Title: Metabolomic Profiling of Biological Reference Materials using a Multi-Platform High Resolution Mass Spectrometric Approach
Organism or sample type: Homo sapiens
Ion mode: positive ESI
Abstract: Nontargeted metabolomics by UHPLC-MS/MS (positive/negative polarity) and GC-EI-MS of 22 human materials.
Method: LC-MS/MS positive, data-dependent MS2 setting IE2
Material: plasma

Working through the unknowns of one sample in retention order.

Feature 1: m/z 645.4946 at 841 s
72.0807 (I=4)(C4H10N+) 86.0963 (I=41)(C5H12N+) 104.1068 (I=43)(C5H14NO+) 105.1105 (I=4) 124.9997 (I=3) 184.0730 (I=79)(C5H15NO4P+) 185.0763 (I=5) 252.2320 (I=8)(C16H30NO+) 280.2635 (I=4)(C18H34NO+) 462.4294 (I=16)(C30H56NO2+) 586.4222 (I=100)(C32H61NO6P+ loss of C3H9N) 645.4956 (I=90)(precursor)
Annotation: Probably SM 30:2;O2, C35H69N2O6P, as [M+H]+.

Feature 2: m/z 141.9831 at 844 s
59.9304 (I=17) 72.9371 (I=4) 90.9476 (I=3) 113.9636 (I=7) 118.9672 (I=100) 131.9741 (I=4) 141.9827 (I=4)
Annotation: Reads as inorganic or metal-containing ion.

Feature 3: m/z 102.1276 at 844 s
58.0653 (I=8)(C3H8N+ loss of C3H8) 59.0731 (I=4) 60.0446 (I=2) 61.0398 (I=13) 66.0227 (I=1) 72.0440 (I=1) 72.0808 (I=2)(C4H10N+ loss of C2H6) 74.0595 (I=1) 74.0964 (I=14)(C4H12N+ loss of C2H4) 87.0677 (I=5) 102.1276 (I=100)(precursor)
Annotation: Best ion formula, uncertain: C6H16N+. The call may need more than this one scan.
Ranked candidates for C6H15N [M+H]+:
0.53 Triethylamine, CCN(CC)CC
0.47 something else

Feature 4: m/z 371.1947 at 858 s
277.2148 (I=6)(C18H29O2+ loss of H4ClNaO2) 295.2255 (I=14)(C18H31O3+ loss of H2ClNaO) 335.2182 (I=100)(C18H32NaO4+ loss of HCl) 371.1950 (I=69)(precursor)
Annotation: Best ion formula, uncertain: C18H33ClNaO4+.
Ranked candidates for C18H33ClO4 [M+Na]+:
0.10 CCC(Cl)C1OC(C)(CC(CC)C(O)CC(=O)OC)CC1CC
0.90 something else

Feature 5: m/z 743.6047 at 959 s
72.0808 (I=5)(C4H10N+) 76.0586 (I=5) 86.0963 (I=43)(C5H12N+) 104.1069 (I=23)(C5H14NO+) 184.0730 (I=46)(C5H15NO4P+) 266.2477 (I=5)(C17H32NO+) 348.3288 (I=4) 386.8536 (I=3) 560.5435 (I=13) 684.5308 (I=100)(C39H75NO6P+ loss of C3H9N) 743.6057 (I=93)(precursor)
Annotation: Tentatively the lipid SM 37:2;O2 (C42H83N2O6P, [M+H]+).

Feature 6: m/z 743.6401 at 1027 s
72.0809 (I=3) 76.0626 (I=4) 86.0963 (I=25)(C5H12N+) 104.1069 (I=45)(C5H14NO+) 184.0731 (I=100)(C5H15NO4P+) 238.2524 (I=19)(C16H32N+) 364.3534 (I=4) 406.4207 (I=3) 560.5751 (I=47)(C38H74NO+) 568.7692 (I=4) 671.4802 (I=4) 684.5687 (I=73)(C40H79NO5P+ loss of C3H9N) 719.9984 (I=4) 743.6400 (I=80)(precursor)
Annotation: Tentatively the lipid SM 38:0;O2 (C43H89N2O6P, [M+H-H2O]+).

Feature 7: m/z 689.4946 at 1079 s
113.0640 (I=1) 161.9901 (I=1) 164.8619 (I=1) 193.1108 (I=1) 335.2183 (I=14)(C18H32NaO4+) 381.9458 (I=1) 391.2452 (I=6)(C21H36NaO5+) 453.7385 (I=1) 506.3553 (I=1) 515.7668 (I=1) 615.4959 (I=13)(C37H68NaO5+ loss of C2H2O3) 617.4968 (I=3)(C35H69O8+ loss of C4HNa) 630.3400 (I=1) 689.4952 (I=100)(precursor)
Annotation: Best ion formula, uncertain: C39H70NaO8+.

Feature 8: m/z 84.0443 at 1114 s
56.0498 (I=19)(C3H6N+ loss of CO) 72.0280 (I=3) 84.0443 (I=100)(precursor)
Annotation: Likely formula C4H5NO ([M+H]+, ion C4H6NO+). A better scan would help confirm this.
Ranked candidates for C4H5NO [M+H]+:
0.07 3-methylideneazetidin-2-one, C=C1CNC1=O
0.04 allyl isocyanate, C=CCN=C=O
0.03 3-ethenylaziridin-2-one, C=CC1NC1=O
0.86 something else

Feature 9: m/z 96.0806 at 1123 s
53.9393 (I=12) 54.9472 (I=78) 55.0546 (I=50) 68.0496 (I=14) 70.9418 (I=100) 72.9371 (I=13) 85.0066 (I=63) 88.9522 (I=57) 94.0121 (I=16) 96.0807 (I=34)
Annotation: Best ion formula, uncertain: C6H10N+. Some main peaks are unassigned, so the spectrum may be mixed.

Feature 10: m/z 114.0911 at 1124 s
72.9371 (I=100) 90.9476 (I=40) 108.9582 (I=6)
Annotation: Best ion formula, uncertain: C6H12NO+. Some main peaks are unassigned, so the spectrum may be mixed.

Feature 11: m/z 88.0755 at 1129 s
53.0389 (I=7)(C4H5+ loss of H2O + NH3) 56.9650 (I=11) 57.9351 (I=6) 70.0651 (I=100)(C4H8N+ loss of H2O) 71.0491 (I=12)(C4H7O+ loss of NH3) 72.9980 (I=8) 74.9375 (I=9) 86.0062 (I=5) 88.0756 (I=86)(precursor)
Annotation: Best ion formula, uncertain: C4H10NO+. May be an in-source fragment.

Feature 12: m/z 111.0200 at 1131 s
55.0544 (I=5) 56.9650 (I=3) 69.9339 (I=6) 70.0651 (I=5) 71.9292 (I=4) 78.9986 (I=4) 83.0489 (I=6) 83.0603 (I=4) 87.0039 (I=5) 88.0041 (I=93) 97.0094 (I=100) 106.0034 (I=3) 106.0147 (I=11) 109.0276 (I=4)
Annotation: Formula: undetermined. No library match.

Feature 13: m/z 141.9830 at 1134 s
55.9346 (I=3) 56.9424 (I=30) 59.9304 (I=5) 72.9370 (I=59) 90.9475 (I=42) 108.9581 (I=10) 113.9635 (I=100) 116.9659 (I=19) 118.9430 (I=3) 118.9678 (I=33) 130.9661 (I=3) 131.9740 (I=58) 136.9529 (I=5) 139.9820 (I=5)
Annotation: Reads as inorganic or metal-containing ion.

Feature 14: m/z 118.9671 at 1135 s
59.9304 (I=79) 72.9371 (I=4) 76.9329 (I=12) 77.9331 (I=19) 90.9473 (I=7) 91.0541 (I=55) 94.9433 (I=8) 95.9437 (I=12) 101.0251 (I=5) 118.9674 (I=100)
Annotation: Reads as inorganic or metal-containing ion.

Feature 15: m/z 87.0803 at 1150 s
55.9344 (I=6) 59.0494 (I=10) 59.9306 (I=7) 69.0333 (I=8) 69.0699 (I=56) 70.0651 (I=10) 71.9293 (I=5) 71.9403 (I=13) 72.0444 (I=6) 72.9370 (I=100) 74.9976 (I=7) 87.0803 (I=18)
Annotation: Likely formula C5H10O ([M+H]+, ion C5H11O+).

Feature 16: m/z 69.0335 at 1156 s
53.0024 (I=8)(C3HO+ loss of CH4) 57.1184 (I=1) 62.3673 (I=2) 67.3150 (I=2) 69.0335 (I=100)(precursor)
Annotation: The ion is C4H5O+. Another ion of the same compound would help confirm this.

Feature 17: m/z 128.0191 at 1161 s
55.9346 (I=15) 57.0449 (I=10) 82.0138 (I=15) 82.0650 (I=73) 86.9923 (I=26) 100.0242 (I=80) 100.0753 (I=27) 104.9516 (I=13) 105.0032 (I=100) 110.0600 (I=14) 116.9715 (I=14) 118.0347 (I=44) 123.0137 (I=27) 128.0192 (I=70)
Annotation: Reads as magnesium adduct ion (MgC3H6NO3+).

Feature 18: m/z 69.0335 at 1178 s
51.1049 (I=2) 53.0024 (I=8)(C3HO+ loss of CH4) 61.9975 (I=2) 66.5969 (I=2) 69.0335 (I=100)(precursor)
Annotation: The ion is C4H5O+. Another ion of the same compound would help confirm this.

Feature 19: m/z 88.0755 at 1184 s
53.0390 (I=8)(C4H5+ loss of H2O + NH3) 56.9650 (I=17) 57.9350 (I=4) 69.9339 (I=4) 70.0651 (I=100)(C4H8N+ loss of H2O) 71.0492 (I=10)(C4H7O+ loss of NH3) 72.9980 (I=11) 74.9375 (I=7) 88.0756 (I=78)(precursor)
Annotation: Best ion formula, uncertain: C4H10NO+. May be an in-source fragment.

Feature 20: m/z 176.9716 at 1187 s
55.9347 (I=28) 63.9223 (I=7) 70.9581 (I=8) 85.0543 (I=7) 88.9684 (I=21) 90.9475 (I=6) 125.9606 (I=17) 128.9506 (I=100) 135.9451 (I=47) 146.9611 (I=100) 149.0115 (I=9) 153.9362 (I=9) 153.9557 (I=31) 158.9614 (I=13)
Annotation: Reads as inorganic or metal-containing ion.

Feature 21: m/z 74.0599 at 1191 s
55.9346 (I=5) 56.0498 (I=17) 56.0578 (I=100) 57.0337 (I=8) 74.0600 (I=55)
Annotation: Likely formula C3H7NO ([M+H]+, ion C3H8NO+).

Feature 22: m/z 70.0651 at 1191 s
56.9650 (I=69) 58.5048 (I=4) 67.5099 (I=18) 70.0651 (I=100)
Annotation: Best ion formula, uncertain: C4H8N+.
